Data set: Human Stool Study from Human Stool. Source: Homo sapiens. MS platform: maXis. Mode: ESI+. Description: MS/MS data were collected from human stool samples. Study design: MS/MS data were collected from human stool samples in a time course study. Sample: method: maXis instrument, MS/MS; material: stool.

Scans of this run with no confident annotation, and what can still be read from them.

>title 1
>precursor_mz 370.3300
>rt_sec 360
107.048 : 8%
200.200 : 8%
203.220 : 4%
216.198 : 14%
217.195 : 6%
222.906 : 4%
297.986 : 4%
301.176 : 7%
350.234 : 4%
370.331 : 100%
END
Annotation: Best ion formula, uncertain: C22H44NO3+.

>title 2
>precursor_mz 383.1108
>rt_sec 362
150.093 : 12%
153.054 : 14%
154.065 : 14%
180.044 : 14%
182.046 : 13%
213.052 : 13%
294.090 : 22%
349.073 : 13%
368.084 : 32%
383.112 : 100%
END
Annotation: Composition C21H19O7+; not identified further. This scan alone may not settle the call.

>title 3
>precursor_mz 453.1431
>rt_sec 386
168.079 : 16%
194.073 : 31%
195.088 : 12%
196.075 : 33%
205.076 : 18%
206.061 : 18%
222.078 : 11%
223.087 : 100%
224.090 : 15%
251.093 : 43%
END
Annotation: [M+H]+ of C22H21ClN6O3; a weak lead is CCCCc1nc(Cl)c(C(=O)O)n1Cc1ccc(-c2ccc(O)cc2-c2nn[nH]n2)cc1 or something close to it. Class: Benzene and substituted derivatives.
Assigned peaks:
  222.078 = C12H8N5+
  206.061 = C14H8NO+
  195.088 = C8H11N4O2+
Possible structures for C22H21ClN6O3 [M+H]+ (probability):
  CCCCc1nc(Cl)c(C(=O)O)n1Cc1ccc(-c2ccccc2-c2nn[nH]n2)c(O)c1 (in silico), p=0.09
  CCCCc1nc(Cl)c(C(=O)O)n1Cc1ccc(-c2ccc(O)cc2-c2nn[nH]n2)cc1, p=0.08
  CCCCc1nc(Cl)c(C(=O)O)n1Cc1ccc(-c2cc(O)ccc2-c2nn[nH]n2)cc1 (in silico), p=0.04
  not listed, p=0.79

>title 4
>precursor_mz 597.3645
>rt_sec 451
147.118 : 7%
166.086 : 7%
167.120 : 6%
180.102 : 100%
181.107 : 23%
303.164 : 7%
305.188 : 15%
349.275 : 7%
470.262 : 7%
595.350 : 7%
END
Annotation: [M+H]+ of C33H48N4O6; best candidate, uncertain: Stercobilinogen, CCC1C(=O)NC(Cc2[nH]c(Cc3[nH]c(CC4NC(=O)C(C)C4CC)c(C)c3CCC(=O)O)c(CCC(=O)O)c2C)C1C. This scan alone may not settle the call.
Assigned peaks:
  470.262 = C26H36N3O5+ (loss of C7H13NO)
  349.275 = C22H37O3+
  180.102 = C10H14NO2+
  167.120 = C9H15N2O+
  166.086 = C9H12NO2+
  147.118 = C11H15+
Possible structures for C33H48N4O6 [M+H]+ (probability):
  Stercobilinogen, CCC1C(=O)NC(Cc2[nH]c(Cc3[nH]c(CC4NC(=O)C(C)C4CC)c(C)c3CCC(=O)O)c(CCC(=O)O)c2C)C1C, p=0.63
  not listed, p=0.37

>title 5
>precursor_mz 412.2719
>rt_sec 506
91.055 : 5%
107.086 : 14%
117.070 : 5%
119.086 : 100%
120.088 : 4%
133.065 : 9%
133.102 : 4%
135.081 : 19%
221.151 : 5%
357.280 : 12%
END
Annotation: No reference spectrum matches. Formula: undetermined. By mass alone: 119.086 C9H11+, 117.070 C9H9+, 107.086 C8H11+, 91.055 C7H7+.

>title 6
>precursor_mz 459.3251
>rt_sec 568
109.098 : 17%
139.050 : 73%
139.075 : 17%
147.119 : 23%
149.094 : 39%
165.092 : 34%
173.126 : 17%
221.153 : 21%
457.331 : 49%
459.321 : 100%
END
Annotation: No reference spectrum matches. Formula: undetermined.

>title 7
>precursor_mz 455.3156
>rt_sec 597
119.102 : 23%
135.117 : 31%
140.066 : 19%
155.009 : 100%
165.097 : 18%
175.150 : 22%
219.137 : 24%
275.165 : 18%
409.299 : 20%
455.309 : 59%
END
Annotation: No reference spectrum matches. Formula: undetermined. By mass alone: 135.117 C10H15+.

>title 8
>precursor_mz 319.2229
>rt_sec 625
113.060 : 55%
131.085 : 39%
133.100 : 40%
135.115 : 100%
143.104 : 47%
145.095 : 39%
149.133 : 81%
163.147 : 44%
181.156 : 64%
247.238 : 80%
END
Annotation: Best ion formula, uncertain: C20H31O3+. This scan alone may not settle the call. Some main peaks are unassigned, so the spectrum may be mixed.
